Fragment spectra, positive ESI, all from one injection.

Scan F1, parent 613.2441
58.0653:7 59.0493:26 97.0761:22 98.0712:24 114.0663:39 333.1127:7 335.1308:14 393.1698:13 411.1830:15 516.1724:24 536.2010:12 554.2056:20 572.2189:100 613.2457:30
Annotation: By mass alone: 114.0663 C4H8N3O+, 98.0712 C4H8N3+, 97.0761 C5H9N2+, 59.0493 C3H7O+, 58.0653 C3H8N+. Ranked ion formulas (unconfirmed): C37H33N4O5+ (90% of fragment height). RT 5.5 min.

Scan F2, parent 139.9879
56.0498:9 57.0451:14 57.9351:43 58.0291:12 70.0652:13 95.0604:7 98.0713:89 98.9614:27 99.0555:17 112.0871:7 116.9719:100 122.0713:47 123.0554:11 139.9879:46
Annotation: No annotation. RT 5.6 min.

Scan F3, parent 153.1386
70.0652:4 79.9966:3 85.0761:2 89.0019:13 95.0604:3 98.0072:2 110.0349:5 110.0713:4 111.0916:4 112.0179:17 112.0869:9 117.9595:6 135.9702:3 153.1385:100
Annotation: Neutral losses: C3H6 to 111.0916, C5H8 to 85.0761. Composition C9H17N2+; not identified further. A better scan would help confirm this. RT 5.6 min.

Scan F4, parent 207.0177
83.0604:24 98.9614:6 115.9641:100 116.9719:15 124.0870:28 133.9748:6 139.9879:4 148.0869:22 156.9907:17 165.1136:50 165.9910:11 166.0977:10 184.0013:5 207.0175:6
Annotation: Reads as inorganic or metal-containing ion. A better scan would help confirm this. RT 5.6 min.

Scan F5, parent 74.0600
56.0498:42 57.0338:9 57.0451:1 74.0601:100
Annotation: Neutral losses: NH3 to 57.0338, H2O to 56.0498. [M+H]+ of C3H7NO; best candidate, uncertain: Aminoacetone, CC(=O)CN. RT 5.6 min.
Chance of each structure for C3H7NO [M+H]+: Aminoacetone, CC(=O)CN, p=0.52 | none of these, p=0.48

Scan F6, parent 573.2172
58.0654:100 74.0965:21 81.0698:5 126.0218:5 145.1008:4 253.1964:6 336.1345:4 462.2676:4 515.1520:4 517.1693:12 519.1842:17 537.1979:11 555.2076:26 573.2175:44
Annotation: Neutral losses: H2O to 555.2076. By mass alone: 74.0965 C4H12N+, 58.0654 C3H8N+. RT 5.6 min.

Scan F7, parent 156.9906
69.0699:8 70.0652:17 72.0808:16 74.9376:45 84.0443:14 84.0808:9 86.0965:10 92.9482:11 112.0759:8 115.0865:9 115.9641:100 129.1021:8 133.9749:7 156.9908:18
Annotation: Reads as inorganic or metal-containing ion. A better scan would help confirm this. RT 5.6 min.

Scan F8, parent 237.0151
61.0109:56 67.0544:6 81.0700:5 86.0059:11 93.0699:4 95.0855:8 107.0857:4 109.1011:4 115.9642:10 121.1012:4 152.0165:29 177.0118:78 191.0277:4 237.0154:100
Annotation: [M+H]+ of C10H8N2OS2; best candidate, uncertain: 2-(4,5-dihydro-1,3-thiazol-2-yl)-1,3-benzothiazol-6-ol, Oc1ccc2nc(C3=NCCS3)sc2c1. Likely class: Benzothiazoles. RT 5.7 min.
Chance of each structure for C10H8N2OS2 [M+H]+: 2-(4,5-dihydro-1,3-thiazol-2-yl)-1,3-benzothiazol-6-ol, Oc1ccc2nc(C3=NCCS3)sc2c1, p=0.51 | 2-(4,5-dihydro-1,3-thiazol-2-yl)-1,2-benzothiazol-3-one, O=c1c2ccccc2sn1C1=NCCS1, p=0.04 | 2-(4,5-dihydro-1,3-thiazol-2-yl)-1,3-benzothiazol-4-ol, Oc1cccc2sc(C3=NCCS3)nc12, p=0.04 | none of these, p=0.41

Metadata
Organism: Mus musculus
Instrument: Q Exactive
Preparation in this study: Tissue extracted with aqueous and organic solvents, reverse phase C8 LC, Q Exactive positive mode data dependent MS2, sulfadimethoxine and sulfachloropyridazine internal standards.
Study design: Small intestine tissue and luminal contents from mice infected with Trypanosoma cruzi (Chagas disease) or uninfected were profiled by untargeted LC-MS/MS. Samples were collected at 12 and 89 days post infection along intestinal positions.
This injection: treatment: Trypanosoma cruzi infection; material: small intestine contents; time: 12 days post infection; method: C8 reverse phase, positive mode, Q Exactive ddMS2
Dataset: Mice GIMap Small-Intestine Positive
